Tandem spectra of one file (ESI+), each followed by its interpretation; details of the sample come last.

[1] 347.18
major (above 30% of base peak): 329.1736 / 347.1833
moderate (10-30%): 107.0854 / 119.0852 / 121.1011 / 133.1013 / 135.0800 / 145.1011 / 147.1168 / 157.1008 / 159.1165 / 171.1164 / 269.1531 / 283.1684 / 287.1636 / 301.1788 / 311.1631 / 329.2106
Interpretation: Low-mass fragments fit 171.1164 C13H15+, 159.1165 C12H15+, 157.1008 C12H13+, 147.1168 C11H15+, 135.0800 C9H11O+, 121.1011 C9H13+, 119.0852 C9H11+, 107.0854 C8H11+. No formula scored well. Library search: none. Observed at 487 s.

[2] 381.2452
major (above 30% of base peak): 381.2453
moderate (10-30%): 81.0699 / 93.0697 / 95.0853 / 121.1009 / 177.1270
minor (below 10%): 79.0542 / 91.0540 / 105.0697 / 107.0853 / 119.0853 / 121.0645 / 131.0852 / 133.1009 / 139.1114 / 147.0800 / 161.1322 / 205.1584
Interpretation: Low-mass fragments fit 161.1322 C12H17+, 139.1114 C9H15O+, 131.0852 C10H11+, 121.1009 C9H13+, 121.0645 C8H9O+, 119.0853 C9H11+, 107.0853 C8H11+, 105.0697 C8H9+, 95.0853 C7H11+, 93.0697 C7H9+, 91.0540 C7H7+, 81.0699 C6H9+, 79.0542 C6H7+. No formula scored well. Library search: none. Observed at 493 s.

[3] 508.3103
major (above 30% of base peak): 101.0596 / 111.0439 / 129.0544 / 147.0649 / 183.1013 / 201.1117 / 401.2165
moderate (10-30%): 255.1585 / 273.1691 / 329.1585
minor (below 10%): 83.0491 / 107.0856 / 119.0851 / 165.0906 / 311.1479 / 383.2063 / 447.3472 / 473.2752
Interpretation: Low-mass fragments fit 147.0649 C6H11O4+, 129.0544 C6H9O3+, 111.0439 C6H7O2+, 101.0596 C5H9O2+, 83.0491 C5H7O+. No formula scored well. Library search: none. Observed at 489 s.

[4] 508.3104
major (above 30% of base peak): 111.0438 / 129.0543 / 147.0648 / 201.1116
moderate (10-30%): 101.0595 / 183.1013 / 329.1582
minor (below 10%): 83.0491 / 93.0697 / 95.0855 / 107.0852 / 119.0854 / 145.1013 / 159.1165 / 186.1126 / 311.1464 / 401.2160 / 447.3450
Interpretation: Low-mass fragments fit 129.0543 C6H9O3+, 111.0438 C6H7O2+, 101.0595 C5H9O2+, 83.0491 C5H7O+. No formula scored well. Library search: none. Observed at 483 s.

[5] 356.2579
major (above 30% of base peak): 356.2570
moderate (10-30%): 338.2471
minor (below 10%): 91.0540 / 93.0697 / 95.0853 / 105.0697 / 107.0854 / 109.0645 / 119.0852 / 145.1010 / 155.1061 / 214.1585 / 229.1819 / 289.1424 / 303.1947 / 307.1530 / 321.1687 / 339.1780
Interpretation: Low-mass fragments fit 155.1061 C9H15O2+, 119.0852 C9H11+, 109.0645 C7H9O+, 107.0854 C8H11+, 105.0697 C8H9+, 95.0853 C7H11+, 93.0697 C7H9+, 91.0540 C7H7+. No formula scored well. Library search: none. Observed at 486 s.

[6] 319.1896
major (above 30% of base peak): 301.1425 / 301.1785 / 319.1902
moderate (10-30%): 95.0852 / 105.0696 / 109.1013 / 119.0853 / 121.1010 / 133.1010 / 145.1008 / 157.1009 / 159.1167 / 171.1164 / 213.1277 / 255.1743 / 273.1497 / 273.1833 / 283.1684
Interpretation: Low-mass fragments fit 171.1164 C13H15+, 159.1167 C12H15+, 157.1009 C12H13+, 121.1010 C9H13+, 119.0853 C9H11+, 109.1013 C8H13+, 105.0696 C8H9+, 95.0852 C7H11+. No formula scored well. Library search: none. Observed at 483 s.

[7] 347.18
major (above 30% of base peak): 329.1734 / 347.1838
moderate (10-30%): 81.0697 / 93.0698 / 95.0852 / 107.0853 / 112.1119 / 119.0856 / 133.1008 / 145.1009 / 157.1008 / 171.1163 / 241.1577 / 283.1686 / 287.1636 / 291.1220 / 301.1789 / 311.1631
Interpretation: Low-mass fragments fit 171.1163 C13H15+, 157.1008 C12H13+, 119.0856 C9H11+, 112.1119 C7H14N+, 107.0853 C8H11+, 95.0852 C7H11+, 93.0698 C7H9+, 81.0697 C6H9+. No formula scored well. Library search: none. Observed at 474 s.

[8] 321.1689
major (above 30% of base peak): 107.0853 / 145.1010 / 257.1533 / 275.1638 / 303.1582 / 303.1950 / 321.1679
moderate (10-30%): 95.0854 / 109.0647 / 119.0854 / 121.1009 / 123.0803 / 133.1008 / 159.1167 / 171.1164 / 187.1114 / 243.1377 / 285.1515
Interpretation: Low-mass fragments fit 171.1164 C13H15+, 159.1167 C12H15+, 123.0803 C8H11O+, 121.1009 C9H13+, 119.0854 C9H11+, 109.0647 C7H9O+, 107.0853 C8H11+, 95.0854 C7H11+. No formula scored well. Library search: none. Observed at 482 s.
